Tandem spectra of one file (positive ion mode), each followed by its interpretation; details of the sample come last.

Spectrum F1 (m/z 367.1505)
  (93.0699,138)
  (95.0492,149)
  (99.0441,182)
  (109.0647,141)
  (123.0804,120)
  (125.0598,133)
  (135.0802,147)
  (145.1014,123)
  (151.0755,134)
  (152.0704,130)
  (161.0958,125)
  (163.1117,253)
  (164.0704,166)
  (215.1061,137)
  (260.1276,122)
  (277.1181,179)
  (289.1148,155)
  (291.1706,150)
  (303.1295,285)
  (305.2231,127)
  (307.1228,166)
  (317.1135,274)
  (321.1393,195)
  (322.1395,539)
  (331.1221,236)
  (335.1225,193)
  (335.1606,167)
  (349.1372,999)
Losses from the precursor: C8H13NO5 to 164.0704. Low-mass fragments fit 163.1117 C11H15O+, 152.0704 C8H10NO2+, 151.0755 C9H11O2+, 135.0802 C9H11O+, 125.0598 C7H9O2+, 109.0647 C7H9O+, 99.0441 C5H7O2+, 95.0492 C6H7O+, 93.0699 C7H9+. Formula: undetermined. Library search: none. tR 4.4 min.

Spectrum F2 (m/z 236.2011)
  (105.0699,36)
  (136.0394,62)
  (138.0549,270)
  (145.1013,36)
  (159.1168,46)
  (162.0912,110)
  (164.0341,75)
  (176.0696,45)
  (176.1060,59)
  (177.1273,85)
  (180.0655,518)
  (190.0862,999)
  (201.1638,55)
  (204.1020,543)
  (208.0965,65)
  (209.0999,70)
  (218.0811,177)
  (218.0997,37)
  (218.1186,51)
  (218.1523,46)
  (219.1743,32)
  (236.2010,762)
Ion formula probably C15H26NO+. Some main peaks are unassigned, so the spectrum may be mixed. tR 4.4 min.

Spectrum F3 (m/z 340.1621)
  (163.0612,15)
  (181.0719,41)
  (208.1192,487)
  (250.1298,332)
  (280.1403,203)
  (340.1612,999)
Losses from the precursor: C2H4O2 to 280.1403, C5H8O4 to 208.1192. Formula: undetermined. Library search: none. tR 4.4 min.

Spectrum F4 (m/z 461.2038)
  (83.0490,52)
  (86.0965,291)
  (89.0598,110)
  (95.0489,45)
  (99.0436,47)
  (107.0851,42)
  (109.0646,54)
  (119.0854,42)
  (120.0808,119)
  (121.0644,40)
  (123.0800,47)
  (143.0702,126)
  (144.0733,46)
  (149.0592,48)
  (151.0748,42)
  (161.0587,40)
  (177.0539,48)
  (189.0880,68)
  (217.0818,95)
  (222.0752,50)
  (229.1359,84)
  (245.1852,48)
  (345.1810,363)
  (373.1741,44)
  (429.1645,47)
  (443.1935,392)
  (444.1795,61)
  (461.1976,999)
Losses from the precursor: H2O to 443.1935. Tentative formulas, best first: C22H29N4O7+, score 0.54. Top candidate: [M+H]+ of C22H28N4O7. If C22H29N4O7+: assigned ions: 443.1935 C22H27N4O6+, 345.1810 C19H25N2O4+, 222.0752 C11H12NO4+, 217.0818 C8H13N2O5+, 177.0539 C10H9O3+, 151.0748 C9H11O2+, 149.0592 C9H9O2+, 143.0702 C7H11O3+, 121.0644 C8H9O+, 120.0808 C8H10N+, 119.0854 C9H11+, 109.0646 C7H9O+, 107.0851 C8H11+, 99.0436 C5H7O2+, 95.0489 C6H7O+, 89.0598 C4H9O2+, 86.0965 C5H12N+, 83.0490 C5H7O+. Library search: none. tR 4.4 min.

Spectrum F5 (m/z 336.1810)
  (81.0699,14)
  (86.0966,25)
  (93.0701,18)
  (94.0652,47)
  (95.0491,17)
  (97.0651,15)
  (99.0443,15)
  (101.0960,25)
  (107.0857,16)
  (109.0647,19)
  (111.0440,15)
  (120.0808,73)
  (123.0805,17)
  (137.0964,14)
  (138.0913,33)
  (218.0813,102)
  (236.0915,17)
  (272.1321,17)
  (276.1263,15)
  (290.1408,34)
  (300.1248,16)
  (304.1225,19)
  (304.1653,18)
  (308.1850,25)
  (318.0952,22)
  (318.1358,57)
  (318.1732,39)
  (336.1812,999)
Likely Senecionine, CC=C1CC(C)C(C)(O)C(=O)OCC2=CCN3CCC(OC1=O)C23 or a close isomer (C18H25NO5, [M+H]+). Estimated probability 0.74. tR 4.4 min.
Candidates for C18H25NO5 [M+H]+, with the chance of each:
31% Senecionine, CC=C1CC(C)C(C)(O)C(=O)OCC2=CCN3CCC(OC1=O)C23
6% CC1=CC(=O)OC2CCC3CC=C(COC(=O)C(C)(O)C(C)C1)N32
63% other
Peak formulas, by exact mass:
81.0699 C6H9+
86.0966 C5H12N+
93.0701 C7H9+
94.0652 C6H8N+
95.0491 C6H7O+
97.0651 C6H9O+
99.0443 C5H7O2+
101.0960 C6H13O+
107.0857 C8H11+
109.0647 C7H9O+
111.0440 C6H7O2+
120.0808 C8H10N+
137.0964 C9H13O+
138.0913 C8H12NO+
218.0813 C12H12NO3+
236.0915 C12H14NO4+
308.1850 C17H26NO4+ (loss of CO)
336.1812 precursor

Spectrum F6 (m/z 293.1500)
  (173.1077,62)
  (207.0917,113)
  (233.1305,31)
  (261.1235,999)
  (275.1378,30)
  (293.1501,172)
C15H21N2O4+; most likely C15H20N2O4 as [M+H]+. No structure assigned. Estimated probability 0.71. tR 4.4 min.
Peak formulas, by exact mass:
173.1077 C11H13N2+
207.0917 C14H11N2+ (loss of CH10O4)
261.1235 C14H17N2O3+ (loss of CH4O)
293.1501 precursor

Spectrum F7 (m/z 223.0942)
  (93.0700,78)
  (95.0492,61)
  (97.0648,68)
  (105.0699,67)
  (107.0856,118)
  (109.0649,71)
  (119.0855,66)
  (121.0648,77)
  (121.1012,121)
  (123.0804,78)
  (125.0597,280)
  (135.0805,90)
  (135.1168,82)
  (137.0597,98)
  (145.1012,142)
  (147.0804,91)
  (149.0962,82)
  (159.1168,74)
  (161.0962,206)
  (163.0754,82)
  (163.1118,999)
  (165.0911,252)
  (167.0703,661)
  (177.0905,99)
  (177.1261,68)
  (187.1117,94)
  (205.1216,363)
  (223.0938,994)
C10H16NaO4+; most likely C10H16O4 as [M+Na]+. No structure assigned. tR 4.4 min.

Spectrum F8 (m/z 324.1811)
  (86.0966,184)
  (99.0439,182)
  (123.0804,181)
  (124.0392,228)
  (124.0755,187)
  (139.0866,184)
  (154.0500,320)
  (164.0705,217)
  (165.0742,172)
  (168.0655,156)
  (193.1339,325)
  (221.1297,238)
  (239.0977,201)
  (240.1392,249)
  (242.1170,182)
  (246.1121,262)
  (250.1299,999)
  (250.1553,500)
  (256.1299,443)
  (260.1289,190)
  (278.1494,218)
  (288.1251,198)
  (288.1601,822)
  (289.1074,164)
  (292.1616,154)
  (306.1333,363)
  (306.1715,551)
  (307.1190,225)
C17H26NO5+; most likely C17H25NO5 as [M+H]+. No structure assigned. Estimated probability 0.75. tR 4.4 min.
Peak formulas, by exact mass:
86.0966 C5H12N+
99.0439 C5H7O2+
124.0392 C6H6NO2+
124.0755 C7H10NO+
154.0500 C7H8NO3+
164.0705 C9H10NO2+
168.0655 C8H10NO3+
240.1392 C16H18NO+ (loss of CH8O4)
242.1170 C15H16NO2+ (loss of C2H10O3)
246.1121 C14H16NO3+ (loss of C3H10O2)
250.1553 C15H22O3+•
256.1299 C13H20O5+•
260.1289 C15H18NO3+ (loss of C2H8O2)
288.1601 C17H22NO3+ (loss of 2 H2O)

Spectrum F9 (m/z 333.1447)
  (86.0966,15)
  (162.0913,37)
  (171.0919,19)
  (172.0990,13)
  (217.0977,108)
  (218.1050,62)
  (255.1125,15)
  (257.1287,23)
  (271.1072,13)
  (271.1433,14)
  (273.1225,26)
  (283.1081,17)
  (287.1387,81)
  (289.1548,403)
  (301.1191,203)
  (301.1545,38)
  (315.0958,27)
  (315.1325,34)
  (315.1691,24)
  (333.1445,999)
Ion formula probably C17H21N2O5+. Estimated probability 0.59. tR 4.4 min.
Peak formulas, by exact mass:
162.0913 C10H12NO+
171.0919 C11H11N2+
217.0977 C12H13N2O2+
218.1050 C12H14N2O2+•
257.1287 C15H17N2O2+ (loss of C2H4O3)
273.1225 C15H17N2O3+ (loss of C2H4O2)
283.1081 C16H15N2O3+ (loss of CH6O2)
287.1387 C16H19N2O3+ (loss of CH2O2)
289.1548 C16H21N2O3+ (loss of CO2)
301.1191 C16H17N2O4+ (loss of CH4O)
333.1445 precursor

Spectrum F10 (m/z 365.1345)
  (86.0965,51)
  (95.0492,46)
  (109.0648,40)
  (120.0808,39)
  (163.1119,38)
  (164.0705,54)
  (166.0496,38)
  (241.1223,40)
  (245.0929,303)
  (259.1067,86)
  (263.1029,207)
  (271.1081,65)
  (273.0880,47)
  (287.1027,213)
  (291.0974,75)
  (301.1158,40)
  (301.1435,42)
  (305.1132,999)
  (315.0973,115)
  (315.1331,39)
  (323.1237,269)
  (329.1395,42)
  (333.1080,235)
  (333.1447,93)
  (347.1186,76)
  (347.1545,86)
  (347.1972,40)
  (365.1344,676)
C17H21N2O7+; most likely C17H20N2O7 as [M+H]+. No structure assigned. Estimated probability 0.74. tR 4.4 min.
Peak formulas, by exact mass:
86.0965 C5H12N+
95.0492 C6H7O+
109.0648 C7H9O+
164.0705 C9H10NO2+
245.0929 C13H13N2O3+
259.1067 C14H15N2O3+
263.1029 C13H15N2O4+
271.1081 C15H15N2O3+ (loss of C2H6O4)
287.1027 C15H15N2O4+ (loss of C2H6O3)
291.0974 C14H15N2O5+ (loss of C3H6O2)
305.1132 C15H17N2O5+ (loss of C2H4O2)
315.0973 C16H15N2O5+ (loss of CH6O2)
323.1237 C15H19N2O6+ (loss of C2H2O)
333.1080 C16H17N2O6+ (loss of CH4O)
365.1344 precursor

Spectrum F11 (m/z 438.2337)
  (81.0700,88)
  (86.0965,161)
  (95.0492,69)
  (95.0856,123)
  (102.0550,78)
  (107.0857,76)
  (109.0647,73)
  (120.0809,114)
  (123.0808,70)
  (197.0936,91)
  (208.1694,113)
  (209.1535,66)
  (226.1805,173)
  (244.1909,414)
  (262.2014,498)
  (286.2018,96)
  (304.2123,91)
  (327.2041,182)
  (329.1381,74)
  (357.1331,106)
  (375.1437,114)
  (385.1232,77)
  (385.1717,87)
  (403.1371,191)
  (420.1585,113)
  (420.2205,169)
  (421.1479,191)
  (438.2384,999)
Losses from the precursor: C6H8O6 to 262.2014. Low-mass fragments fit 120.0809 C8H10N+, 109.0647 C7H9O+, 107.0857 C8H11+, 102.0550 C4H8NO2+, 95.0856 C7H11+, 95.0492 C6H7O+, 86.0965 C5H12N+, 81.0700 C6H9+. Formula: undetermined. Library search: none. tR 4.5 min.

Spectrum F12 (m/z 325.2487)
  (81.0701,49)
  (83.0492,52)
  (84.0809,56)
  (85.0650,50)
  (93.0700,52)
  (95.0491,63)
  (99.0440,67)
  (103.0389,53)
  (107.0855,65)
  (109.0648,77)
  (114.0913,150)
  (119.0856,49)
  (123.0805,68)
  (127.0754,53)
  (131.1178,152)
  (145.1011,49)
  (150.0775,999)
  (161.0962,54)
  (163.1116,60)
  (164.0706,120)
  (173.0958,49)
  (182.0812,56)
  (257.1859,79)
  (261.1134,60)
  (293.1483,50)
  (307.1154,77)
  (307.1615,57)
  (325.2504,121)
Ion formula probably C18H33N2O3+. tR 4.5 min.

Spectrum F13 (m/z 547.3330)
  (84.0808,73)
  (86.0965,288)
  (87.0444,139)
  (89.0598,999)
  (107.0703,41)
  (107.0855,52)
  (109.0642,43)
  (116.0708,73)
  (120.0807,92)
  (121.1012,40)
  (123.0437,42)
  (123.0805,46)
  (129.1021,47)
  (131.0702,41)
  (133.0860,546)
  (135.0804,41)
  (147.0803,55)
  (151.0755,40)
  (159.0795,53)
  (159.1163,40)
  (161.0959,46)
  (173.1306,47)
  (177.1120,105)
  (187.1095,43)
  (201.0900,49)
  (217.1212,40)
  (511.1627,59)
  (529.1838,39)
Low-mass fragments fit 120.0807 C8H10N+, 116.0708 C5H10NO2+, 107.0855 C8H11+, 89.0598 C4H9O2+, 87.0444 C4H7O2+, 86.0965 C5H12N+, 84.0808 C5H10N+. Formula: undetermined. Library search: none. tR 4.5 min.

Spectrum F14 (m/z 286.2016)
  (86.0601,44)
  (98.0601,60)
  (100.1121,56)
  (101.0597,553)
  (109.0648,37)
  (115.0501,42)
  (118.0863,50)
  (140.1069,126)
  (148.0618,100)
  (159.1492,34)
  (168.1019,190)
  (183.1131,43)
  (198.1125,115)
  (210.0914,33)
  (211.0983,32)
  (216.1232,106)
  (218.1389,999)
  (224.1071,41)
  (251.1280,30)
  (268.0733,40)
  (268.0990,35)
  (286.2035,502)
Losses from the precursor: C5H8 to 218.1389. Tentative formulas, best first: C15H28NO4+, score 0.69. If C15H28NO4+: assigned ions: 218.1389 C10H20NO4+, 216.1232 C10H18NO4+, 198.1125 C10H16NO3+, 168.1019 C9H14NO2+, 140.1069 C8H14NO+, 118.0863 C5H12NO2+, 101.0597 C5H9O2+, 100.1121 C6H14N+, 98.0601 C5H8NO+, 86.0601 C4H8NO+. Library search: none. tR 4.5 min.

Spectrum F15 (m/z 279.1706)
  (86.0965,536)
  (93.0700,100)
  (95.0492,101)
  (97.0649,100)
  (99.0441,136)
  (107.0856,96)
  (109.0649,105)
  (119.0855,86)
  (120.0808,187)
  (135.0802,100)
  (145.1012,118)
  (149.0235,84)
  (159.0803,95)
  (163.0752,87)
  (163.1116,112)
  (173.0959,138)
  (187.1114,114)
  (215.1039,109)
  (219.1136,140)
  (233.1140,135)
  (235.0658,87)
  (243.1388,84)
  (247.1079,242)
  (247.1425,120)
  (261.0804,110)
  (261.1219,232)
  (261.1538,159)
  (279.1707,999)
C15H23N2O3+; most likely C15H22N2O3 as [M+H]+. No structure assigned. Likely class: Carboxylic acids and derivatives. This scan alone may not settle the call. Estimated probability 0.85. tR 4.5 min.
Peak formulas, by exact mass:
86.0965 C5H12N+
93.0700 C7H9+
95.0492 C6H7O+
97.0649 C6H9O+
99.0441 C5H7O2+
107.0856 C8H11+
109.0649 C7H9O+
119.0855 C9H11+
120.0808 C8H10N+
135.0802 C9H11O+
149.0235 C8H5O3+
159.0803 C11H11O+
163.0752 C10H11O2+
163.1116 C11H15O+
173.0959 C12H13O+
187.1114 C13H15O+ (loss of C2H8N2O2)
219.1136 C12H15N2O2+ (loss of C3H8O)
279.1707 precursor

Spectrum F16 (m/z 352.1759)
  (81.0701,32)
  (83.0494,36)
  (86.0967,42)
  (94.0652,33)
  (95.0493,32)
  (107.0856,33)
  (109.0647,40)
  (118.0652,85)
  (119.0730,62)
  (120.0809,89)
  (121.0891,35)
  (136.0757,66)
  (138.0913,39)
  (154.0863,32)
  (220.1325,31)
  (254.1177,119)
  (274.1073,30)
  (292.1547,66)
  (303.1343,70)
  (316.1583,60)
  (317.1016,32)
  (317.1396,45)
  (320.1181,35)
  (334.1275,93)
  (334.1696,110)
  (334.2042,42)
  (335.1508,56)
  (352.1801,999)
Losses from the precursor: H2O + NH3 to 317.1396, C2H4O2 to 292.1547, C5H8O4 to 220.1325. Low-mass fragments fit 154.0863 C8H12NO2+, 138.0913 C8H12NO+, 136.0757 C8H10NO+, 120.0809 C8H10N+, 118.0652 C8H8N+, 109.0647 C7H9O+, 107.0856 C8H11+, 95.0493 C6H7O+, 94.0652 C6H8N+, 86.0967 C5H12N+, 83.0494 C5H7O+, 81.0701 C6H9+. Formula: undetermined. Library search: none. tR 4.5 min.

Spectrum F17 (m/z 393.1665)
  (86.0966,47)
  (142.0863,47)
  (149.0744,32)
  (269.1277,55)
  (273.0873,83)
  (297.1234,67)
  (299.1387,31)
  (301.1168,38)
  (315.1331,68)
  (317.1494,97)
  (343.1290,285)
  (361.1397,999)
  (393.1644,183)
Losses from the precursor: CH4O to 361.1397. Tentative formulas, best first: C19H25N2O7+, score 0.50. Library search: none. tR 4.5 min.

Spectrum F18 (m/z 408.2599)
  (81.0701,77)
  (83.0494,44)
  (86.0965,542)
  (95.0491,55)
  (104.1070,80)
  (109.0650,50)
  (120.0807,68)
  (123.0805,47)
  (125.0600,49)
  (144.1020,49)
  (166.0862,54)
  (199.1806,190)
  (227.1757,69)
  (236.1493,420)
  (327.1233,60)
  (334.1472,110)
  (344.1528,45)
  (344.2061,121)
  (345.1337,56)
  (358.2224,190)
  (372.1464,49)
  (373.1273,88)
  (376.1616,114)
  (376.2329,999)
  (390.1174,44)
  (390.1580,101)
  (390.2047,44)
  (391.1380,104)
Ion formula probably C19H38NO8+. Estimated probability 0.69. tR 4.5 min.
Peak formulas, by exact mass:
81.0701 C6H9+
83.0494 C5H7O+
86.0965 C5H12N+
95.0491 C6H7O+
104.1070 C5H14NO+
109.0650 C7H9O+
120.0807 C8H10N+
125.0600 C7H9O2+
144.1020 C7H14NO2+
166.0862 C9H12NO2+
236.1493 C10H22NO5+
344.2061 C17H30NO6+ (loss of C2H8O2)
358.2224 C18H32NO6+ (loss of CH6O2)
376.2329 C18H34NO7+ (loss of CH4O)

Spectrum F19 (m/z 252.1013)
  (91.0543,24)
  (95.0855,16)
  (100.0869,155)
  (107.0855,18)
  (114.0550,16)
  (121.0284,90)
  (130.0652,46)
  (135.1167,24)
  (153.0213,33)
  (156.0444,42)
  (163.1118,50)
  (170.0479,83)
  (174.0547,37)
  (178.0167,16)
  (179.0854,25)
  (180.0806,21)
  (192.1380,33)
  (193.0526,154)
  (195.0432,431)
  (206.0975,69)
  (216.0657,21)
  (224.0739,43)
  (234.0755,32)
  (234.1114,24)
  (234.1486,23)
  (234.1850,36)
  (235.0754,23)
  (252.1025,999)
Tentative formulas, best first: C8H18N3O4S+, score 0.61; C11H15ClN5+, score 0.29. Top candidate: [M+H]+ of C8H17N3O4S. If C8H18N3O4S+: peaks explained: 235.0754 C8H15N2O4S+, 195.0432 C5H11N2O4S+, 193.0526 C7H13O4S+, 180.0806 C5H14N3O2S+, 179.0854 C6H15N2O2S+, 170.0479 C4H12NO4S+, 153.0213 C4H9O4S+, 121.0284 C7H5O2+, 100.0869 C4H10N3+, 91.0543 C7H7+. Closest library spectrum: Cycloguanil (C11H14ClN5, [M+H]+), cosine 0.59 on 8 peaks; too weak to name it. tR 4.5 min.

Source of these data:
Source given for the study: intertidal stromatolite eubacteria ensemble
MS platform: Q Exactive
Study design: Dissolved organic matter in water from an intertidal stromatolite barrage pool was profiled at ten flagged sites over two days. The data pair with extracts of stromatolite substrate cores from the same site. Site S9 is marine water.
Run details: method: C18 reverse phase, positive ESI, Q Exactive; extract: methanol (100%); material: pool water (dissolved organic matter); setting: stromatolite barrage pool; site: S7
Title: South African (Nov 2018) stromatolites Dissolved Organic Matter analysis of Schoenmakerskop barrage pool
